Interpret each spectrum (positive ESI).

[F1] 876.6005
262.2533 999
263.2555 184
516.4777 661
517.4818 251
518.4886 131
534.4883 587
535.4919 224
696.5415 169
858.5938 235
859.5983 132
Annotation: Tentatively the lipid Hex2Cer 34:2;O3 (C46H85NO14, [M+H]+). Confidence 0.52. Elutes at 566 s.
Annotated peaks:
- 859.5983: C46H85NO13+•
- 858.5938: C46H84NO13+
- 696.5415: C40H74NO8+
- 534.4883: C34H64NO3+
- 516.4777: C34H62NO2+
- 262.2533: C18H32N+

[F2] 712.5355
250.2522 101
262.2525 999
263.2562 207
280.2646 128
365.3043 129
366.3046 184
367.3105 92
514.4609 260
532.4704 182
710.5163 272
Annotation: C40H74NO9+; most likely C40H73NO9 as [M+H]+. No structure assigned. Confidence 0.95. Elutes at 572 s.
Annotated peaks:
- 532.4704: C34H62NO3+
- 514.4609: C34H60NO2+
- 365.3043: C23H41O3+
- 280.2646: C18H34NO+
- 262.2525: C18H32N+
- 250.2522: C17H32N+

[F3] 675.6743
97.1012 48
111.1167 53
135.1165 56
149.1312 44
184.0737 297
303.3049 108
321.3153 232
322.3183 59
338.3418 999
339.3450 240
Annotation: Best ion formula, uncertain: C44H87N2O2+. Confidence 0.85. Elutes at 585 s.
Annotated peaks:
- 338.3418: C22H44NO+
- 321.3153: C22H41O+
- 303.3049: C22H39+
- 135.1165: C10H15+
- 111.1167: C8H15+
- 97.1012: C7H13+

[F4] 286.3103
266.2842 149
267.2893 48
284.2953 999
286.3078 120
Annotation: Best ion formula, uncertain: C18H40NO+. Elutes at 585 s.

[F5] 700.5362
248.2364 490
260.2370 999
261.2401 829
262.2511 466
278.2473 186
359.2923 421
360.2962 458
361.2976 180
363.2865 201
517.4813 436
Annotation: The ion is C39H74NO9+. A better scan would help confirm this. Elutes at 585 s.

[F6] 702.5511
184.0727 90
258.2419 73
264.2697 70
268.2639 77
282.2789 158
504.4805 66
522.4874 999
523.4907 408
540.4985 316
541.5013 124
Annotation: Tentatively the lipid HexCer 33:1;O3 (C39H75NO9, [M+H]+). Confidence 0.58. Elutes at 591 s.
Annotated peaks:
- 540.4985: C33H66NO4+
- 522.4874: C33H64NO3+
- 282.2789: C18H36NO+
- 268.2639: C17H34NO+
- 258.2419: C15H32NO2+

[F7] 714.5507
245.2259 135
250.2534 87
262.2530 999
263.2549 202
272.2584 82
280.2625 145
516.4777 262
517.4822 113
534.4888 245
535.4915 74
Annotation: Tentatively the lipid HexCer 34:2;O3 (C40H75NO9, [M+H]+). Confidence 0.53. Elutes at 594 s.
Annotated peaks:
- 534.4888: C34H64NO3+
- 516.4777: C34H62NO2+
- 280.2625: C18H34NO+
- 272.2584: C16H34NO2+
- 262.2530: C18H32N+
- 250.2534: C17H32N+
- 245.2259: C18H29+

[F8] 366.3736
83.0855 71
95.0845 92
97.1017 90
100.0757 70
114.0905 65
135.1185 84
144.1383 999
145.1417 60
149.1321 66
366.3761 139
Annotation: The ion is C24H48NO+. Confidence 0.95. Elutes at 620 s.
Annotated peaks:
- 366.3761: C24H48NO+ (precursor)
- 149.1321: C11H17+
- 144.1383: C8H18NO+
- 114.0905: C6H12NO+
- 100.0757: C5H10NO+
- 97.1017: C7H13+
- 83.0855: C6H11+

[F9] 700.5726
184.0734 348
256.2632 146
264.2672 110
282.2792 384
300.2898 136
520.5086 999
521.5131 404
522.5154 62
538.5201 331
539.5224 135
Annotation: Mass differences fit C6H10O5 to 538.5201, C6H12O6 to 520.5086. Elutes at 621 s.

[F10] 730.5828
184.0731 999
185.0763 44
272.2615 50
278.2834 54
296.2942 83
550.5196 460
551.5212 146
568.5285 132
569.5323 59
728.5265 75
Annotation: Mass differences fit C6H10O5 to 568.5285, C6H12O6 to 550.5196. Elutes at 621 s.

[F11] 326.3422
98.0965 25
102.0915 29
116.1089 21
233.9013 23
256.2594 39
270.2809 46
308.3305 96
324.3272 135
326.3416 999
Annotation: C21H44NO+; most likely C21H43NO as [M+H]+. No structure assigned. Elutes at 625 s.

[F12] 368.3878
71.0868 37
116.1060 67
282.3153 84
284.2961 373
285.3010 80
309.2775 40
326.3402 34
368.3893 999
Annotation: C24H50NO+; most likely C24H49NO as [M+H]+. No structure assigned. Elutes at 626 s.

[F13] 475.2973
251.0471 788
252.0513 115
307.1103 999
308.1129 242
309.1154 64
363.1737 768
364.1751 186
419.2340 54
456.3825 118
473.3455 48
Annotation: Tentatively bis(2,4-ditert-butylphenyl) hydrogen phosphate, CC(C)(C)c1ccc(OP(=O)(O)Oc2ccc(C(C)(C)C)cc2C(C)(C)C)c(C(C)(C)C)c1 (C28H43O4P, [M+H]+). A better scan would help confirm this. Confidence 0.54. Elutes at 629 s.
Chance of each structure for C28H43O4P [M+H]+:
- bis(2,4-ditert-butylphenyl) hydrogen phosphate, CC(C)(C)c1ccc(OP(=O)(O)Oc2ccc(C(C)(C)C)cc2C(C)(C)C)c(C(C)(C)C)c1 0.54
- something else 0.46
Annotated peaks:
- 419.2340: C24H36O4P+
- 307.1103: C16H20O4P+
- 251.0471: C12H12O4P+

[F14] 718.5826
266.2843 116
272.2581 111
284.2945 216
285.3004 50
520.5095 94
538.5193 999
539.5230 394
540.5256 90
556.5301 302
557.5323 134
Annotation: Probably HexCer 34:0;O3, C40H79NO9, as [M+H]+. Confidence 0.77. Elutes at 631 s.
Annotated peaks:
- 556.5301: C34H70NO4+
- 538.5193: C34H68NO3+
- 520.5095: C34H66NO2+
- 284.2945: C18H38NO+
- 272.2581: C16H34NO2+
- 266.2843: C18H36N+

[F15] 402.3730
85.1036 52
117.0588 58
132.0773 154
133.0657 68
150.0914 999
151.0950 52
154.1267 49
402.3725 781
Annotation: The ion is C27H48NO+. A better scan would help confirm this. Confidence 0.97. Elutes at 631 s.
Chance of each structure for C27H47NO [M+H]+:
- N-ethyl-N-octadecylbenzamide, CCCCCCCCCCCCCCCCCCN(CC)C(=O)c1ccccc1 0.14
- N-octadecyl-3-phenylpropanamide, CCCCCCCCCCCCCCCCCCNC(=O)CCc1ccccc1 0.06
- 2,4-dimethyl-3-octadecylbenzamide, CCCCCCCCCCCCCCCCCCc1c(C)ccc(C(N)=O)c1C 0.03
- something else 0.77
Annotated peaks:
- 402.3725: C27H48NO+ (precursor)
- 150.0914: C9H12NO+
- 133.0657: C9H9O+

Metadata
Source given for the study: food metagenome
Instrument: maXis
This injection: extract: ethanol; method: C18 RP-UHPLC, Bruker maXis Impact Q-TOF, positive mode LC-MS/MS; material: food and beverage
Project: Global Foodomics dataset 3500
Accession: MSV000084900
